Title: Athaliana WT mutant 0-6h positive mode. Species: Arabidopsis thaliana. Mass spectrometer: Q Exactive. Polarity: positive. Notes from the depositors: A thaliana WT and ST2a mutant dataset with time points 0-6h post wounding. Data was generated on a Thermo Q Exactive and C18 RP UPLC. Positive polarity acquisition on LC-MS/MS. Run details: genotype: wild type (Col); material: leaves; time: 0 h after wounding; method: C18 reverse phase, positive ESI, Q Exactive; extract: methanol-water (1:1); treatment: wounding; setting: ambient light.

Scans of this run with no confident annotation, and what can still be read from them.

{"spectrum": 1, "z": "1+", "parentMz": 98.0602, "retentionTimeS": 62, "ms2": [[55.0549,3],[56.0502,100,"C3H6N+ loss of C2H2O"],[56.9655,31],[57.0454,5],[70.0658,8,"C4H8N+ loss of CO"],[72.9377,3],[77.9993,2],[87.0046,4],[98.0605,15,"precursor"]]}
Annotation: Likely formula C5H7NO ([M+H]+, ion C5H8NO+).
Ranked candidates for C5H7NO [M+H]+: 3,5-dimethyl-1,2-oxazole, Cc1cc(C)on1 (0.08); 2,5-Dimethyloxazole, Cc1cnc(C)o1 (0.05); 2,4-Dimethyloxazole, Cc1coc(C)n1 (0.04); 1-azabicyclo[2.2.0]hexan-3-one, O=C1CN2CCC12 (0.03); something else (0.80)

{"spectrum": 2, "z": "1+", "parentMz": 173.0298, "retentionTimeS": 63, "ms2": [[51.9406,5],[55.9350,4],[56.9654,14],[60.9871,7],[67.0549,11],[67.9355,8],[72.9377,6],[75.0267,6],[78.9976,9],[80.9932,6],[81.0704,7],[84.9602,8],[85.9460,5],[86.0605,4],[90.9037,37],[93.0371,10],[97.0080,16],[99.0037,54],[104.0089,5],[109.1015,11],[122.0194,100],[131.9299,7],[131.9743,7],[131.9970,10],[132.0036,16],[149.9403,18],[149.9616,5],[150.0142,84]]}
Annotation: Not annotated.

{"spectrum": 3, "z": "1+", "parentMz": 131.0522, "retentionTimeS": 64, "ms2": [[56.9654,3],[60.0450,5],[62.9903,3],[71.9299,6],[72.9377,3],[75.0267,48,"C3H7S+ loss of C3H4O"],[84.9602,3],[85.0765,2],[89.9404,2],[93.0371,100,"C3H9OS+ loss of C3H2"],[97.0079,4],[107.9508,3],[125.9612,3],[131.0524,13,"precursor"]]}
Annotation: Best ion formula, uncertain: C6H11OS+. This spectrum alone may not be enough to confirm it.

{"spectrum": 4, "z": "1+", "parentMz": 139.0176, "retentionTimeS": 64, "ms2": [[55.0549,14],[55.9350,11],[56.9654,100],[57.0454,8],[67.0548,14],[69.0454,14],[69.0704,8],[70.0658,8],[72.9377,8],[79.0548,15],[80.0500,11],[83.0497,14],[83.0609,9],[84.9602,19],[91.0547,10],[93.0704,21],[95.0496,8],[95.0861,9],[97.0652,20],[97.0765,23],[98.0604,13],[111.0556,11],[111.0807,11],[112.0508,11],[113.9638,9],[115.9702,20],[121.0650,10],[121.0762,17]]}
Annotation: Probably not a sample metabolite as such: calcium adduct ion, CaC4H7N2O+. This scan alone may not settle the call.

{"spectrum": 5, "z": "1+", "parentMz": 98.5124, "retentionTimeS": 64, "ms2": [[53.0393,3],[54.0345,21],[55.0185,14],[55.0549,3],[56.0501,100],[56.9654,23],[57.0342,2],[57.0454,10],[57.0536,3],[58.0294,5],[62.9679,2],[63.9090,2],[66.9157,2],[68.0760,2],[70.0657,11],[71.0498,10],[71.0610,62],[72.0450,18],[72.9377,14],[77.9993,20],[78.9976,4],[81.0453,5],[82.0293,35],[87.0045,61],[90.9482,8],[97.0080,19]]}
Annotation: No annotation.

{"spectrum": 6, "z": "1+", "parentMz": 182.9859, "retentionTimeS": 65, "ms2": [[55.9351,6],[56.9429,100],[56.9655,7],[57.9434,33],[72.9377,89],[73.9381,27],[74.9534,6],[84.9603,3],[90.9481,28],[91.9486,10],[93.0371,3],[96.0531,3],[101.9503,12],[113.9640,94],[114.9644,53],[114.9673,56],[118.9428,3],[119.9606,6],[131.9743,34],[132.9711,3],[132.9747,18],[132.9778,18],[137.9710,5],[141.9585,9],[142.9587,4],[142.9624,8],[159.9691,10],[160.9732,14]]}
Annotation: Reads as inorganic or metal-containing ion.

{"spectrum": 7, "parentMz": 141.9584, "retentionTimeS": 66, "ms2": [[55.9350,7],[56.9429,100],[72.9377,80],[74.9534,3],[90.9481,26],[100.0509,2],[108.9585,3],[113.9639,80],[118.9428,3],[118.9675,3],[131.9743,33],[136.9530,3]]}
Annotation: Reads as inorganic or metal-containing ion.

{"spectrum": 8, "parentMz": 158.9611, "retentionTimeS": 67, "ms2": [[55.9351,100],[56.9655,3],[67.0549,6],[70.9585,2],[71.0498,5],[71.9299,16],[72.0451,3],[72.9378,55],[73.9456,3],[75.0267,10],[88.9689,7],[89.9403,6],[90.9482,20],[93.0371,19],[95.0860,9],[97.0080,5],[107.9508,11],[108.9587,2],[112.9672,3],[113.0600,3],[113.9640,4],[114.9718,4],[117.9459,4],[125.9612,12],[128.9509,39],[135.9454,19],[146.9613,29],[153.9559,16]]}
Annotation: Reads as inorganic or metal-containing ion.

{"spectrum": 9, "z": "1+", "parentMz": 199.1800, "retentionTimeS": 67, "ms2": [[55.0549,17,"C4H7+"],[56.9655,3],[67.0549,4],[69.0705,5,"C5H9+"],[71.0498,4,"C4H7O+"],[72.0450,14,"C3H6NO+"],[72.9378,5],[74.0970,100,"C4H12N+"],[75.0267,4],[78.9976,5],[79.0547,8,"C6H7+"],[81.0704,5,"C6H9+"],[83.0860,10,"C6H11+"],[84.9602,5],[93.0371,8],[93.0704,5,"C7H9+"],[97.0080,12],[97.0653,4,"C6H9O+"],[100.0761,24,"C5H10NO+ loss of C6H13N"],[106.9923,5],[107.0858,3],[121.1014,3],[125.0027,16],[135.1169,3],[158.0026,6],[174.9849,4],[175.9844,5],[199.1803,31,"precursor"]]}
Annotation: Likely formula C11H22N2O ([M+H]+, ion C11H23N2O+).
Ranked candidates for C11H22N2O [M+H]+: 3-cyclohexyl-1,1-diethylurea, CCN(CC)C(=O)NC1CCCCC1 (0.21); 1-butyl-3-cyclohexylurea, CCCCNC(=O)NC1CCCCC1 (0.04); something else (0.75)

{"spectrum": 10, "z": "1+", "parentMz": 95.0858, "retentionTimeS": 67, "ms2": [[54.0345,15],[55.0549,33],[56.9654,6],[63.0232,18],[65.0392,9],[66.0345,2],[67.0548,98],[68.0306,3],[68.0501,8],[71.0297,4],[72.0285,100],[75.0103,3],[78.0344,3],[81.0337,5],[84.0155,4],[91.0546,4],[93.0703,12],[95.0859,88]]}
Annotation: Best ion formula, uncertain: C7H11+.

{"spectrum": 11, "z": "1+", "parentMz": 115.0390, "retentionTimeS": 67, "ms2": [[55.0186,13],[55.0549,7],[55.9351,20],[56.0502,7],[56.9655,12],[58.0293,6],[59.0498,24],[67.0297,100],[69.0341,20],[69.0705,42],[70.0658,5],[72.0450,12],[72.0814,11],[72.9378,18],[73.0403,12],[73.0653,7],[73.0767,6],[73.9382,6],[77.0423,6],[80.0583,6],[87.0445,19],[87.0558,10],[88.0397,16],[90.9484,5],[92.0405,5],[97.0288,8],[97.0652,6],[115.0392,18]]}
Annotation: Likely formula C5H6O3 ([M+H]+, ion C5H7O3+). Much of the strong signal is not assigned to this ion.

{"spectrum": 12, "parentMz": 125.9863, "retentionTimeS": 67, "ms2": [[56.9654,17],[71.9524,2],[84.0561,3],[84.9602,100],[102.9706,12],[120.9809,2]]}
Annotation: Probably not a sample metabolite as such: calcium adduct ion, CaC3H4NO2+.

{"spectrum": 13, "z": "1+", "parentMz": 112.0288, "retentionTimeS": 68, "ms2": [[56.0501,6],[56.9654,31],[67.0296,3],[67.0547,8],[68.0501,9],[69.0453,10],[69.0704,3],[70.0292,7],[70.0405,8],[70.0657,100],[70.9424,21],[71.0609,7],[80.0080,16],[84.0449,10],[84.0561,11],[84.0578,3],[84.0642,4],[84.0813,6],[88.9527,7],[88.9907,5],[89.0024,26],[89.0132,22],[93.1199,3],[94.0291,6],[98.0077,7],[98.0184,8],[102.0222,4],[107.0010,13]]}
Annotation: By mass alone: 70.0292 C3H4NO+.

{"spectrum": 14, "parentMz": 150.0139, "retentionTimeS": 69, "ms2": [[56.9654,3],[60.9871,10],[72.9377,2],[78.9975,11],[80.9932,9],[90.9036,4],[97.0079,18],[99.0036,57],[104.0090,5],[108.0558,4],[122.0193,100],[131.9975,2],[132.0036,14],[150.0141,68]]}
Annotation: Neutral losses: H2O to 132.0036, CO to 122.0193.

{"spectrum": 15, "parentMz": 75.0558, "retentionTimeS": 69, "ms2": [[56.9654,7],[57.0454,27,"C2H5N2+ loss of H2O"],[58.0294,37,"C2H4NO+ loss of NH3"],[75.0558,100,"precursor"]]}
Annotation: Best ion formula, uncertain: C2H7N2O+.
Ranked candidates for C2H6N2O [M+H]+: Acethydrazide, CC(=O)NN (0.11); 1-hydroxyaziridin-2-amine, NC1CN1O (0.11); Methylurea, CNC(N)=O (0.06); 3-aminoaziridin-2-ol, NC1NC1O (0.06); something else (0.66)
